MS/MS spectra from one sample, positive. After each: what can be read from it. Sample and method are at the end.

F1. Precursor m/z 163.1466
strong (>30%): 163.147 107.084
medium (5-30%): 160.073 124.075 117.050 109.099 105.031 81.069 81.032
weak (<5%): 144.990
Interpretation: Ion formula C12H19+; adduct and structure open. This scan alone may not settle the call. RT 8.0 min.
Assigned peaks: 163.147 = C12H19+ precursor; 107.084 = C8H11+ loss of C4H8; 81.069 = C6H9+ loss of C6H10

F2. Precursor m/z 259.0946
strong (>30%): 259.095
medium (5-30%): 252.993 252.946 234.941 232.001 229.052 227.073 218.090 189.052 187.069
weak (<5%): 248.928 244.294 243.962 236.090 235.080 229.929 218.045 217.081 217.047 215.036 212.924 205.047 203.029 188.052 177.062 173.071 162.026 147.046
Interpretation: Ion formula C15H15O4+; adduct and structure open. This scan alone may not settle the call. RT 8.0 min.

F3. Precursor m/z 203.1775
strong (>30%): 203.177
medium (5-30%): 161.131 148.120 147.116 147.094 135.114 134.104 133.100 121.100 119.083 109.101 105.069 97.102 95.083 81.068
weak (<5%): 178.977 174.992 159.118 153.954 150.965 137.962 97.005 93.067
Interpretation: Ion C15H23+, likely [M+H-H2O]+ of C15H24O; structure open. This scan alone may not settle the call. RT 8.0 min.
Structure candidates for C15H24O [M+H-H2O]+, most likely first: 13% CC1=C2C=C(C(C)C)CCC2(C)C(O)CC1; 9% CC(C)C1=CC2=C(CCC2(C)O)C(C)CC1; 78% other
Assigned peaks: 203.177 = C15H23+ precursor; 161.131 = C12H17+ loss of C3H6; 159.118 = C12H15+ loss of C3H8; 147.116 = C11H15+ loss of C4H8; 133.100 = C10H13+ loss of C5H10; 121.100 = C9H13+ loss of C6H10; 109.101 = C8H13+ loss of C7H10; 105.069 = C8H9+ loss of C7H14; 97.102 = C7H13+

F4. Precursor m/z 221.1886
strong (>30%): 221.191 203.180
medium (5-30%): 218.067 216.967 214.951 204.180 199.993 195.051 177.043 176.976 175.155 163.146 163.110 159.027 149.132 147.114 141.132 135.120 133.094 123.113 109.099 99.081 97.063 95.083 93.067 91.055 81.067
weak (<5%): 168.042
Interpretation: Best ion formula, uncertain: C15H25O+. RT 8.0 min.

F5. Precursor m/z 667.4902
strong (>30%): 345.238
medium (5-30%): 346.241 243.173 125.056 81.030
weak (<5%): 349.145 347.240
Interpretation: Best ion formula, uncertain: C40H68NaO6+. RT 8.0 min.
Assigned peaks: 345.238 = C20H34NaO3+; 125.056 = C5H10NaO2+; 81.030 = C3H6NaO+

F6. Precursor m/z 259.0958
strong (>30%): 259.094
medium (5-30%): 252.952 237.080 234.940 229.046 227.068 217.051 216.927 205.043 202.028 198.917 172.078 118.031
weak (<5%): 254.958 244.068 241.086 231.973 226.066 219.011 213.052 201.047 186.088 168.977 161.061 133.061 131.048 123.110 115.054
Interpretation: Best ion formula, uncertain: C15H15O4+. RT 8.1 min.

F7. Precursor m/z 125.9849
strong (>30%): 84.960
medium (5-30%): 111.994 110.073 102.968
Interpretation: Likely calcium adduct ion: CaC3H4NO2+. This scan alone may not settle the call. RT 8.1 min.

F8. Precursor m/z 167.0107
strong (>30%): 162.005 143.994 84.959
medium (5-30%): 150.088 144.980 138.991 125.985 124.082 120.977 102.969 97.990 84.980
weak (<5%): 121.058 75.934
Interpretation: Likely inorganic or metal-containing ion. RT 8.1 min.

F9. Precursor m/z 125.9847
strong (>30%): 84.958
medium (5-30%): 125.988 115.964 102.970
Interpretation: Likely calcium adduct ion: CaC3H4NO2+. RT 8.1 min.

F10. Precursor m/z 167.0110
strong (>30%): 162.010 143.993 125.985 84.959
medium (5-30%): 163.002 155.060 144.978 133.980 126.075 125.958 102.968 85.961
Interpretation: Likely inorganic or metal-containing ion. RT 8.1 min.

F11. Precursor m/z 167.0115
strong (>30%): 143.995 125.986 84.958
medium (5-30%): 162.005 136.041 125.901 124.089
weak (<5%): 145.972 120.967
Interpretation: Likely inorganic or metal-containing ion. RT 8.1 min.

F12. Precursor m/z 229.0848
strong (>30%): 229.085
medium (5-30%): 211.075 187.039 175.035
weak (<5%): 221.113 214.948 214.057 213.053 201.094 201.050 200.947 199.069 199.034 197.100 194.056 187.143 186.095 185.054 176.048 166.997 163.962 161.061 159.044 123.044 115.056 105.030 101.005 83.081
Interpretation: Best ion formula, uncertain: C14H13O3+. RT 8.1 min.

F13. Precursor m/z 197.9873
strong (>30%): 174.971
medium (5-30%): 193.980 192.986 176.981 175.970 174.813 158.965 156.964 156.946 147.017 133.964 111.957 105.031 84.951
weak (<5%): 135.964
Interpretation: Likely inorganic or metal-containing ion. RT 8.5 min.

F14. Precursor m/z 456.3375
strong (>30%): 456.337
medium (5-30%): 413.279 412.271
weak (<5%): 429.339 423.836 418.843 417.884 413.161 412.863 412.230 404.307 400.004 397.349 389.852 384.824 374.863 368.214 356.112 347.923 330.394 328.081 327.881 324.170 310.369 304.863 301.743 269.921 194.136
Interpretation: Ion C31H42N3+, likely [M]+ of C31H42N3; structure open. RT 8.5 min.

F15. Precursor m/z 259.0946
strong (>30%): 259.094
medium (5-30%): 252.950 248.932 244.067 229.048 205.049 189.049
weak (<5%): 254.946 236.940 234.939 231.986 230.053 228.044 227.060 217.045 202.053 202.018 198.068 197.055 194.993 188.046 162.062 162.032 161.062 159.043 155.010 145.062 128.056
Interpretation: Ion formula C15H15O4+; adduct and structure open. This scan alone may not settle the call. RT 8.6 min.

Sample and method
Source: Citrus sinensis
MS platform: maXis 4G
Preparation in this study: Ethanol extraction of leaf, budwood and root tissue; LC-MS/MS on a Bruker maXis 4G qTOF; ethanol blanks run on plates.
Material: Roots
Disease rating: 3
Setting: orchard grove
Genotype: rootstock Cleopatra Mandarin
Strain: Temple scion
Extract: ethanol
Data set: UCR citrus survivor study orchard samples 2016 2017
